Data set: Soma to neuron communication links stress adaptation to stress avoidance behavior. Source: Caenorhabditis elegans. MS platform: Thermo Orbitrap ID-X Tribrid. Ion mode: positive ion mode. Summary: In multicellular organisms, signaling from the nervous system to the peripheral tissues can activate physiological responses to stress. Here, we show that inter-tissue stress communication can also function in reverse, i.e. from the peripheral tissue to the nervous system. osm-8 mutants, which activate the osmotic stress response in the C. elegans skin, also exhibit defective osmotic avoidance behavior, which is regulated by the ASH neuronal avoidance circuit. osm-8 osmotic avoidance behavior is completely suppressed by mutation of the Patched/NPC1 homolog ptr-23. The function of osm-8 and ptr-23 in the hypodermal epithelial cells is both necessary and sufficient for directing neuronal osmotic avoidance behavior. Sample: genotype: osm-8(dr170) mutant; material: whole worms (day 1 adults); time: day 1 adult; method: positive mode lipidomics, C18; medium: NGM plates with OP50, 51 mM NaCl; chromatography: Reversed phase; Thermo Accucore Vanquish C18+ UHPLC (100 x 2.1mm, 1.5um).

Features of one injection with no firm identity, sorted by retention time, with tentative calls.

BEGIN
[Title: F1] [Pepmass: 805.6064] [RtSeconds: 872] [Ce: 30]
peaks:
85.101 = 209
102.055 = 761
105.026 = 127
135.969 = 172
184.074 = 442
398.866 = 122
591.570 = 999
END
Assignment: Tentative composition C43H86N2O9P+. Another ion of the same compound would help confirm this. Confidence 0.69.
Peak assignments: 591.570 = C39H75O3+ | 102.055 = C4H8NO2+ | 85.101 = C6H13+

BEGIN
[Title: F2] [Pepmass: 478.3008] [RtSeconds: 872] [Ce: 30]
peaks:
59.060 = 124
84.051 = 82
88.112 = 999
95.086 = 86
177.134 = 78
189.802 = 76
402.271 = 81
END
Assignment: By mass alone: 95.086 C7H11+, 88.112 C5H14N+, 59.060 C2H7N2+. The spectrum may be mixed.

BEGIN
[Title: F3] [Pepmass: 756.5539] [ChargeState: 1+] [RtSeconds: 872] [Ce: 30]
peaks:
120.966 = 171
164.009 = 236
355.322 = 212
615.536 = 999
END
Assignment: Ion formula C42H79NO8P+; adduct and structure open.

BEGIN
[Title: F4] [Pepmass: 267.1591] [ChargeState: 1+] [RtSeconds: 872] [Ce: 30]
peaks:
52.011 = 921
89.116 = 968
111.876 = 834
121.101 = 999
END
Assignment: Ion formula C15H23O4+; adduct and structure open. A better scan would help confirm this. Some main peaks are unassigned, so the spectrum may be mixed.

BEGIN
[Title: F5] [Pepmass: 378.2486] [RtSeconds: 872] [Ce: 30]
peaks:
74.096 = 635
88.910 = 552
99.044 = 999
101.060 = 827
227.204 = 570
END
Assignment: Ion formula C18H36NO7+; adduct and structure open. A better scan would help confirm this. Confidence 0.96. The spectrum may be mixed.
Peak assignments: 101.060 = C5H9O2+ | 99.044 = C5H7O2+

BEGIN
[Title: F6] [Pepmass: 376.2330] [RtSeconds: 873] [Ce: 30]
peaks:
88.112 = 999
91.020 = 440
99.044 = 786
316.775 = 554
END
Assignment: Tentative composition C18H34NO7+. A better scan would help confirm this. Confidence 0.75.
Peak assignments: 99.044 = C5H7O2+ | 88.112 = C5H14N+

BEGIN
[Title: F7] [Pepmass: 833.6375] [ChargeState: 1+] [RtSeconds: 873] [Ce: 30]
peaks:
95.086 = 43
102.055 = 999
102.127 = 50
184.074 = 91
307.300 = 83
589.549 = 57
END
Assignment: By mass alone: 102.127 C6H16N+, 102.055 C4H8NO2+.

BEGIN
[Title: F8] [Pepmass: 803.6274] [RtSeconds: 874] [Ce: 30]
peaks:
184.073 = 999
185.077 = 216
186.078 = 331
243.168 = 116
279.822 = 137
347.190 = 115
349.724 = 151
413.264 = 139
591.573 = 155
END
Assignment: Ion formula C44H88N2O8P+; adduct and structure open. Another ion of the same compound would help confirm this.

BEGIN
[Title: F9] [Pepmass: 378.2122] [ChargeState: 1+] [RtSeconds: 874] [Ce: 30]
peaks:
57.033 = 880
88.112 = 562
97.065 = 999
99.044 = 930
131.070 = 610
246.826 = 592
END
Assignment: Tentative composition C17H32NO8+. A better scan would help confirm this. Confidence 0.88.
Peak assignments: 131.070 = C6H11O3+ | 99.044 = C5H7O2+ | 97.065 = C6H9O+ | 88.112 = C5H14N+ | 57.033 = C3H5O+

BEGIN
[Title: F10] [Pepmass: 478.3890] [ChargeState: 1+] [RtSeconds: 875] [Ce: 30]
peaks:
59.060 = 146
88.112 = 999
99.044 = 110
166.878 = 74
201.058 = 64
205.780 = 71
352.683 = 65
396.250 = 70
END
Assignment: Tentative composition C29H52NO4+. A better scan would help confirm this. Confidence 0.83. The spectrum may be mixed.
Peak assignments: 99.044 = C5H7O2+ | 88.112 = C5H14N+

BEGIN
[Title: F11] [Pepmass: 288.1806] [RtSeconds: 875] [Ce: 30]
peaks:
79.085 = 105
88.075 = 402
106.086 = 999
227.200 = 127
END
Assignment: Ion formula C14H26NO5+; adduct and structure open. A better scan would help confirm this. Confidence 0.92. The spectrum may be mixed.
Peak assignments: 106.086 = C4H12NO2+ | 88.075 = C4H10NO+

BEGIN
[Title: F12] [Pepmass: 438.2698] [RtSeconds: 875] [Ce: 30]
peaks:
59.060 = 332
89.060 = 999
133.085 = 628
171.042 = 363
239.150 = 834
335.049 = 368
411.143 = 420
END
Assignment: Tentative composition C20H40NO9+. A better scan would help confirm this. The spectrum may be mixed.

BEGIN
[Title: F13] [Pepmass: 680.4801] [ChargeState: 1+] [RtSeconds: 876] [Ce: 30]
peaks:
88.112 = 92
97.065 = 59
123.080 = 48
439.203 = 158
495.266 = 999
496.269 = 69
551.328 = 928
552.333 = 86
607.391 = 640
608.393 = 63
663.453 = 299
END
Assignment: Likely Tris(2,4-di-tert-butylphenyl)phosphate, CC(C)(C)c1ccc(OP(=O)(Oc2ccc(C(C)(C)C)cc2C(C)(C)C)Oc2ccc(C(C)(C)C)cc2C(C)(C)C)c(C(C)(C)C)c1 (C42H63O4P, [M+NH4]+). Class: Organic phosphoric acids and derivatives. Confidence 0.83.
Peak assignments: 663.453 = C42H64O4P+ loss of NH3 | 607.391 = C38H56O4P+ loss of C4H11N | 551.328 = C34H48O4P+ | 495.266 = C30H40O4P+ | 439.203 = C26H32O4P+ | 123.080 = C8H11O+ | 97.065 = C6H9O+
Chance of each structure for C42H63O4P [M+NH4]+: Tris(2,4-di-tert-butylphenyl)phosphate, CC(C)(C)c1ccc(OP(=O)(Oc2ccc(C(C)(C)C)cc2C(C)(C)C)Oc2ccc(C(C)(C)C)cc2C(C)(C)C)c(C(C)(C)C)c1 83% | not listed 17%

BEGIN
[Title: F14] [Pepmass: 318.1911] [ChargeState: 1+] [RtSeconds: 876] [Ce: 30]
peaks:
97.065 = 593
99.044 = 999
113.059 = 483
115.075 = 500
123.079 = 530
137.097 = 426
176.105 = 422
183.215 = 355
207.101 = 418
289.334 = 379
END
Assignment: C15H28NO6+; most likely C15H24O6 as [M+NH4]+. No structure assigned. A better scan would help confirm this. Confidence 0.87.
Peak assignments: 207.101 = C12H15O3+ | 137.097 = C9H13O+ | 123.079 = C8H11O+ | 115.075 = C6H11O2+ | 113.059 = C6H9O2+ | 99.044 = C5H7O2+ | 97.065 = C6H9O+

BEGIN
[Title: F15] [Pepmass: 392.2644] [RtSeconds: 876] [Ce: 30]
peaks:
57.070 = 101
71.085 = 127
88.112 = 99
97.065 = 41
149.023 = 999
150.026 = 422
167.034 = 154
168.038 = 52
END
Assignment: Tentative composition C19H38NO7+. Another ion of the same compound would help confirm this. Confidence 0.70. The spectrum may be mixed.
Peak assignments: 167.034 = C8H7O4+ | 149.023 = C8H5O3+ | 97.065 = C6H9O+ | 88.112 = C5H14N+ | 71.085 = C5H11+ | 57.070 = C4H9+

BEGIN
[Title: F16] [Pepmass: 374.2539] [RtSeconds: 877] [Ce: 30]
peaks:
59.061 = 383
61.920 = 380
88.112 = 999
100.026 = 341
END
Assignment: Tentative composition C19H36NO6+. A better scan would help confirm this. Some main peaks are unassigned, so the spectrum may be mixed. The spectrum may be mixed.

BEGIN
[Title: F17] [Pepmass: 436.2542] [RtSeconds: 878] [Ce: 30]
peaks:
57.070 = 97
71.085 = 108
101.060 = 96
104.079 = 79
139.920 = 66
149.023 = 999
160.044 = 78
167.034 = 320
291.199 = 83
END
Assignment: By mass alone: 101.060 C5H9O2+, 71.085 C5H11+, 57.070 C4H9+. The spectrum may be mixed.

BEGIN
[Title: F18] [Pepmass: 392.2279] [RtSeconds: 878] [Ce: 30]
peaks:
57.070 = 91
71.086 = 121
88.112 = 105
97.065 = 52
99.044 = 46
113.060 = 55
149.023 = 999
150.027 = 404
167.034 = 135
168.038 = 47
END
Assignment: Tentative composition C18H34NO8+. This spectrum alone may not be enough to confirm it. Confidence 0.73. The spectrum may be mixed.
Peak assignments: 167.034 = C8H7O4+ | 149.023 = C8H5O3+ | 113.060 = C6H9O2+ | 99.044 = C5H7O2+ | 97.065 = C6H9O+ | 71.086 = C5H11+ | 57.070 = C4H9+

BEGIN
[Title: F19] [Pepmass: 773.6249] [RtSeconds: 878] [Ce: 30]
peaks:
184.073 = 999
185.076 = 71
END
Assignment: Probably PC O-36:2, C44H86NO7P, as [M+H]+. What was isolated is the M+1 isotope of that ion. Confidence 0.80.
